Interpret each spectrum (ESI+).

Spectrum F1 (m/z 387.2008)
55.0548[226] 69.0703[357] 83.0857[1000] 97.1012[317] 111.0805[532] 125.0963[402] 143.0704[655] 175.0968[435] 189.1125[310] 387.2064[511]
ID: Fragments with one fitting formula: 143.0704 C7H11O3+, 125.0963 C8H13O+, 111.0805 C7H11O+, 97.1012 C7H13+, 83.0857 C6H11+, 69.0703 C5H9+. Candidate ion formulas, none certain: C19H31O8+, score 0.39. It comes off at 3.6 min.

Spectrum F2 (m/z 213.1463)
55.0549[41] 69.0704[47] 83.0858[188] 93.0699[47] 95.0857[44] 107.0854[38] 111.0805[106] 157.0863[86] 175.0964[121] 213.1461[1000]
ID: Best ion formula, uncertain: C10H22NaO3+. Estimated probability 0.77. It comes off at 3.6 min.
Peaks:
  213.1461: precursor
  111.0805: C7H11O+
  107.0854: C8H11+
  95.0857: C7H11+
  93.0699: C7H9+
  83.0858: C6H11+
  69.0704: C5H9+
  55.0549: C4H7+

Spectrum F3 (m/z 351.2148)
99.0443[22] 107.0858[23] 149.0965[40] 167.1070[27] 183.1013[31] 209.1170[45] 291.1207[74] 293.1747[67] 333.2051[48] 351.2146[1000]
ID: Best ion formula, uncertain: C18H32NaO5+. Another ion of the same compound would help confirm this. Estimated probability 0.64. It comes off at 3.6 min.
Peaks:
  351.2146: precursor
  209.1170: C12H17O3+
  183.1013: C10H15O3+
  167.1070: C10H15O2+
  149.0965: C10H13O+
  107.0858: C8H11+
  99.0443: C5H7O2+

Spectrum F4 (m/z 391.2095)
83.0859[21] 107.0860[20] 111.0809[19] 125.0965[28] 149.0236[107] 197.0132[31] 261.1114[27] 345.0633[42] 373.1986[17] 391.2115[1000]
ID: Best ion formula, uncertain: C20H32NaO6+. Estimated probability 0.84. It comes off at 3.6 min.
Peaks:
  391.2115: precursor
  373.1986: C20H30NaO5+ (loss of H2O)
  149.0236: C8H5O3+
  125.0965: C8H13O+
  111.0809: C7H11O+
  107.0860: C8H11+
  83.0859: C6H11+

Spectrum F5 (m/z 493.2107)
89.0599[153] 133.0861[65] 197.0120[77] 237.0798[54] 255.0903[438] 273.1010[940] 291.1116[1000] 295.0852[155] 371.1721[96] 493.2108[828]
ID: Fragments with one fitting formula: 133.0861 C6H13O3+, 89.0599 C4H9O2+. Often a marker: 89.0599 (polyethylene glycol unit); isomers are possible. It comes off at 3.6 min.

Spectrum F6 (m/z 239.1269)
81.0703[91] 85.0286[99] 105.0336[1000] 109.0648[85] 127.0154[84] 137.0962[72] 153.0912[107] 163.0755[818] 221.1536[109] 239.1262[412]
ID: C13H19O4+; most likely C13H18O4 as [M+H]+. No structure assigned. Estimated probability 0.89. It comes off at 3.6 min.
Peaks:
  239.1262: precursor
  163.0755: C10H11O2+ (loss of C3H8O2)
  153.0912: C9H13O2+ (loss of C4H6O2)
  137.0962: C9H13O+
  109.0648: C7H9O+
  105.0336: C7H5O+
  85.0286: C4H5O2+
  81.0703: C6H9+

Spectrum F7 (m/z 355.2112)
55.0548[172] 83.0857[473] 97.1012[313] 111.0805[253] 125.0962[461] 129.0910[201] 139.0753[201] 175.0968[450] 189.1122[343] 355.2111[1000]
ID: Best ion formula, uncertain: C19H31O6+. Estimated probability 0.88. It comes off at 3.6 min.
Peaks:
  355.2111: precursor
  189.1122: C9H17O4+
  175.0968: C8H15O4+
  139.0753: C8H11O2+
  129.0910: C7H13O2+
  125.0962: C8H13O+
  111.0805: C7H11O+
  97.1012: C7H13+
  83.0857: C6H11+
  55.0548: C4H7+

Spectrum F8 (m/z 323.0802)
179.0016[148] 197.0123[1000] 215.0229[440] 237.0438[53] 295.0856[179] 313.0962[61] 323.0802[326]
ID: Reads as metal adduct ion. Estimated probability 0.71. It comes off at 3.7 min.

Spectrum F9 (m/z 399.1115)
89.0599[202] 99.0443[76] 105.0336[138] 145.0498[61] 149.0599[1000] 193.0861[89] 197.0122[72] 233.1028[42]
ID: Fragments with one fitting formula: 145.0498 C6H9O4+, 99.0443 C5H7O2+, 89.0599 C4H9O2+. Often a marker: 89.0599 (polyethylene glycol unit); isomers are possible. It comes off at 3.7 min.

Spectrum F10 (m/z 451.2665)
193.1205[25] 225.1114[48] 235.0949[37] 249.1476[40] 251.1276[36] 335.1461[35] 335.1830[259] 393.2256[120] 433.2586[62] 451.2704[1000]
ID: Unassigned. It comes off at 3.7 min.

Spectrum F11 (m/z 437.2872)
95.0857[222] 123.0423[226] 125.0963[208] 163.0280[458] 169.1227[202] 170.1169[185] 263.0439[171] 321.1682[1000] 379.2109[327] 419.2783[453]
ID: Fragments with one fitting formula: 169.1227 C10H17O2+, 125.0963 C8H13O+, 95.0857 C7H11+. It comes off at 3.7 min.

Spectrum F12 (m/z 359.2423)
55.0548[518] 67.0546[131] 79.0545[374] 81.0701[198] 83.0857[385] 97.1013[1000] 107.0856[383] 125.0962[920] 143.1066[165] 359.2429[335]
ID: Fragments with one fitting formula: 143.1066 C8H15O2+, 125.0962 C8H13O+, 107.0856 C8H11+, 97.1013 C7H13+, 83.0857 C6H11+, 81.0701 C6H9+, 79.0545 C6H7+, 67.0546 C5H7+. It comes off at 3.7 min.

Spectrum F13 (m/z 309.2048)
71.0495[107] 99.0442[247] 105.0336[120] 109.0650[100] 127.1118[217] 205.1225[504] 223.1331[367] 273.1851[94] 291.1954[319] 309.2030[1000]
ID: Mass differences fit H2O to 291.1954. Fragments with one fitting formula: 127.1118 C8H15O+, 109.0650 C7H9O+, 99.0442 C5H7O2+, 71.0495 C4H7O+. It comes off at 3.7 min.

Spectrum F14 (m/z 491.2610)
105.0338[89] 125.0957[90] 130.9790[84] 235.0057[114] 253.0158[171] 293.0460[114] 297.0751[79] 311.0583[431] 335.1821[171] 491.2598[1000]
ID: Best ion formula, uncertain: C25H40NaO8+. This scan alone may not settle the call. It comes off at 3.7 min.

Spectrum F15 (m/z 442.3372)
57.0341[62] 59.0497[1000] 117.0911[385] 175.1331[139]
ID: Likely PPG (7), CC(O)COC(C)COC(C)COC(C)COC(C)COC(C)COC(C)CO (C21H44O8, [M+NH4]+). Likely class: Organooxygen compounds. Estimated probability 0.86. It comes off at 3.7 min.
Peaks:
  175.1331: C9H19O3+
  117.0911: C6H13O2+
  59.0497: C3H7O+
  57.0341: C3H5O+
Chance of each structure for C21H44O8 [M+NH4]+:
  PPG (7), CC(O)COC(C)COC(C)COC(C)COC(C)COC(C)COC(C)CO 86%
  CC(O)COCC(C)OCC(C)OCC(C)OCC(C)OCC(C)OCC(C)O 3%
  none of these 11%

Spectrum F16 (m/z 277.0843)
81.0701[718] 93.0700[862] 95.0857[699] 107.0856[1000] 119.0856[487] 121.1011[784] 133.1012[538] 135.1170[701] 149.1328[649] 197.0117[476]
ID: Fragments with one fitting formula: 135.1170 C10H15+, 133.1012 C10H13+, 121.1011 C9H13+, 119.0856 C9H11+, 107.0856 C8H11+, 95.0857 C7H11+, 93.0700 C7H9+, 81.0701 C6H9+. Candidate ion formulas, none certain: C11H18O6P+, score 0.16. It comes off at 3.7 min.

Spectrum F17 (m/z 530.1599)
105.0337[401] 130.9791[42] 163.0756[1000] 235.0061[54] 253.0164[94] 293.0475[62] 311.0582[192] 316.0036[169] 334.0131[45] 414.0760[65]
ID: Candidate ion formulas, none certain: C25H28N3O8S+, score 0.36. It comes off at 3.7 min.

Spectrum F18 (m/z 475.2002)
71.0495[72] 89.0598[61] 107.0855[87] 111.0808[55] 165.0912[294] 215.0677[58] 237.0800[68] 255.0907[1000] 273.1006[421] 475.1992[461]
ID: Fragments with one fitting formula: 165.0912 C10H13O2+, 111.0808 C7H11O+, 107.0855 C8H11+, 89.0598 C4H9O2+, 71.0495 C4H7O+. Candidate ion formulas, none certain: C22H35O9S+, score 0.34. It comes off at 3.7 min.

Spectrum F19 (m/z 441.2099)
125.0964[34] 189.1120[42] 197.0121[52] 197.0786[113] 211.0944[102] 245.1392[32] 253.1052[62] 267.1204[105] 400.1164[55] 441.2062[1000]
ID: Fragments with one fitting formula: 125.0964 C8H13O+. It comes off at 3.7 min.

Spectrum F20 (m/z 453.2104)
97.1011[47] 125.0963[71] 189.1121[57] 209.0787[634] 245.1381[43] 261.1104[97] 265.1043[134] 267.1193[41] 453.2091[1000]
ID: C21H34NaO9+; most likely C21H34O9 as [M+Na]+. No structure assigned. Estimated probability 0.87. It comes off at 3.8 min.
Peaks:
  453.2091: precursor
  265.1043: C12H18NaO5+
  261.1104: C13H18NaO4+
  245.1381: C12H21O5+
  209.0787: C9H14NaO4+
  189.1121: C9H17O4+
  125.0963: C8H13O+
  97.1011: C7H13+

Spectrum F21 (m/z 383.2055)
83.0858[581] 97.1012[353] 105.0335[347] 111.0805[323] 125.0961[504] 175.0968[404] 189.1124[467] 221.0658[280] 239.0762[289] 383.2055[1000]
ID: Candidate ion formulas, none certain: C20H31O7+, score 0.75. If C20H31O7+: fragments: 221.0658 C8H13O7+, 189.1124 C9H17O4+, 175.0968 C8H15O4+, 125.0961 C8H13O+, 111.0805 C7H11O+, 105.0335 C7H5O+, 97.1012 C7H13+, 83.0858 C6H11+. It comes off at 3.8 min.

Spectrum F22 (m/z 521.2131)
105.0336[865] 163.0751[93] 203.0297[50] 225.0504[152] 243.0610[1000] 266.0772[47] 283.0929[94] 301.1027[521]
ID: Candidate ion formulas, none certain: C25H33N2O10+, score 0.57. If C25H33N2O10+: fragment formulas: 301.1027 C12H17N2O7+, 283.0929 C12H15N2O6+, 243.0610 C9H11N2O6+, 225.0504 C9H9N2O5+, 203.0297 C6H7N2O6+, 163.0751 C10H11O2+, 105.0336 C7H5O+. It comes off at 3.8 min.

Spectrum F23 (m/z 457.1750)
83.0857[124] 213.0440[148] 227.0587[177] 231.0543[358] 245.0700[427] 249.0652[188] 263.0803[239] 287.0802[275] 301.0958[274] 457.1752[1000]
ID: Fragments with one fitting formula: 83.0857 C6H11+. Candidate ion formulas, none certain: C19H29N4O7S+, score 0.09. It comes off at 3.8 min.

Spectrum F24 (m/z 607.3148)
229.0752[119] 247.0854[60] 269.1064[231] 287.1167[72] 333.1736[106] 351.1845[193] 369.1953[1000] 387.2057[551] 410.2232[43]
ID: Best ion formula, uncertain: C33H43N4O7+. This scan alone may not settle the call. It comes off at 3.8 min.

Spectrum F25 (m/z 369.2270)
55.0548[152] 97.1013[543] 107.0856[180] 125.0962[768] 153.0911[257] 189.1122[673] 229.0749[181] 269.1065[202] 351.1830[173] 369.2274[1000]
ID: C20H33O6+; most likely C20H32O6 as [M+H]+. No structure assigned. Another ion of the same compound would help confirm this. Estimated probability 0.82. It comes off at 3.9 min.
Peaks:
  369.2274: precursor
  189.1122: C9H17O4+
  153.0911: C9H13O2+
  125.0962: C8H13O+
  107.0856: C8H11+
  97.1013: C7H13+
  55.0548: C4H7+

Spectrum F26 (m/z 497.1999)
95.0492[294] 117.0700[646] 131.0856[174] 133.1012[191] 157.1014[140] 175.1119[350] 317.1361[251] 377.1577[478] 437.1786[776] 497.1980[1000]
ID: C22H34NaO11+; most likely C22H34O11 as [M+Na]+. No structure assigned. Estimated probability 0.81. It comes off at 3.9 min.
Peaks:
  497.1980: precursor
  437.1786: C20H30NaO9+ (loss of C2H4O2)
  377.1577: C18H26NaO7+
  317.1361: C16H22NaO5+
  175.1119: C12H15O+
  157.1014: C12H13+
  133.1012: C10H13+
  131.0856: C10H11+
  117.0700: C9H9+
  95.0492: C6H7O+

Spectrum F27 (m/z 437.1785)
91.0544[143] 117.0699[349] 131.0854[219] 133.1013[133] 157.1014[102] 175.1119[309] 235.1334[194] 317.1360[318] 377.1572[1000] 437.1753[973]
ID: Mass differences fit C2H4O2 to 377.1572. Fragments with one fitting formula: 157.1014 C12H13+, 133.1013 C10H13+, 131.0854 C10H11+, 117.0699 C9H9+, 91.0544 C7H7+. Candidate ion formulas, none certain: C20H30NaO9+, score 0.42. It comes off at 3.9 min.

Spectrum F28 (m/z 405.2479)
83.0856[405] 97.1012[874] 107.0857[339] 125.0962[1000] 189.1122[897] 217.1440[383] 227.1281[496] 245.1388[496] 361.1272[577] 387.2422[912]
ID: Best ion formula, uncertain: C20H37O8+. It comes off at 3.9 min.
Peaks:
  245.1388: C12H21O5+
  227.1281: C12H19O4+
  217.1440: C11H21O4+
  189.1122: C9H17O4+
  125.0962: C8H13O+
  107.0857: C8H11+
  97.1012: C7H13+
  83.0856: C6H11+

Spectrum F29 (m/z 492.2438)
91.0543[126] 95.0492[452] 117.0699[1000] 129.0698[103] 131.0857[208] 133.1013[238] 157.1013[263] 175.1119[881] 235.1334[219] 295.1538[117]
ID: C22H38NO11+; most likely C22H34O11 as [M+NH4]+. No structure assigned. Estimated probability 0.89. It comes off at 3.9 min.
Peaks:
  295.1538: C16H23O5+
  235.1334: C14H19O3+
  175.1119: C12H15O+
  157.1013: C12H13+
  133.1013: C10H13+
  131.0857: C10H11+
  129.0698: C10H9+
  117.0699: C9H9+
  95.0492: C6H7O+
  91.0543: C7H7+

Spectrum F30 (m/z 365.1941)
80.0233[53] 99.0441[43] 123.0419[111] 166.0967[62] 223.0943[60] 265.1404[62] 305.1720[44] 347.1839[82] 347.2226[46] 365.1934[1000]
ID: C18H30NaO6+; most likely C18H30O6 as [M+Na]+. No structure assigned. This scan alone may not settle the call. Estimated probability 0.88. It comes off at 3.9 min.
Peaks:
  365.1934: precursor
  347.1839: C18H28NaO5+ (loss of H2O)
  305.1720: C16H26NaO4+ (loss of C2H4O2)
  265.1404: C13H22NaO4+
  223.0943: C10H16NaO4+
  123.0419: C5H8NaO2+
  99.0441: C5H7O2+

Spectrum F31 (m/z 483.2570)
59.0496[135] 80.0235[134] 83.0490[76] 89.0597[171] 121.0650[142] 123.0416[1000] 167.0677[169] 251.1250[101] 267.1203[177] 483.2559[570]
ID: Best ion formula, uncertain: C23H40NaO9+. Another ion of the same compound would help confirm this. Estimated probability 0.71. It comes off at 3.9 min.
Peaks:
  483.2559: precursor
  267.1203: C12H20NaO5+
  251.1250: C12H20NaO4+
  167.0677: C7H12NaO3+
  123.0416: C5H8NaO2+
  121.0650: C8H9O+
  89.0597: C4H9O2+
  83.0490: C5H7O+
  59.0496: C3H7O+

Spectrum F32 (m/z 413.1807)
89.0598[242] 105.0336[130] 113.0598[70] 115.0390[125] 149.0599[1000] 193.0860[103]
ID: C20H29O9+; most likely C20H28O9 as [M+H]+. No structure assigned. Likely class: Benzene and substituted derivatives. Estimated probability 0.82. It comes off at 3.9 min.
Peaks:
  193.0860: C11H13O3+
  149.0599: C9H9O2+
  115.0390: C5H7O3+
  113.0598: C6H9O2+
  105.0336: C7H5O+
  89.0598: C4H9O2+

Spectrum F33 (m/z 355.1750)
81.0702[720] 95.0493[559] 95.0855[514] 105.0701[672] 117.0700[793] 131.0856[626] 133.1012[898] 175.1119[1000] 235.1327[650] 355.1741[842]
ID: C18H27O7+; most likely C18H26O7 as [M+H]+. No structure assigned. This scan alone may not settle the call. Estimated probability 0.89. It comes off at 3.9 min.
Peaks:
  355.1741: precursor
  235.1327: C14H19O3+
  175.1119: C12H15O+
  133.1012: C10H13+
  131.0856: C10H11+
  117.0700: C9H9+
  105.0701: C8H9+
  95.0855: C7H11+
  95.0493: C6H7O+
  81.0702: C6H9+

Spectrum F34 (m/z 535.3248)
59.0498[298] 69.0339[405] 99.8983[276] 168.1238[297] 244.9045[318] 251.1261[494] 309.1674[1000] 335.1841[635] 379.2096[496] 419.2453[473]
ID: Fragments with one fitting formula: 69.0339 C4H5O+. Candidate ion formulas, none certain: C28H48NaO8+, score 0.24. It comes off at 3.9 min.

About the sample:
Organism: Homo sapiens
Acquired on: Q Exactive
Treatment: bacteriophage therapy with antibiotics
Time: day 22
Material: feces swab
Method: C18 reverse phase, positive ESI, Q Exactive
Clinical group: Staphylococcus aureus device infection
Extract: ethanol-water (9:1)
Dataset: Bacteriophage
Repository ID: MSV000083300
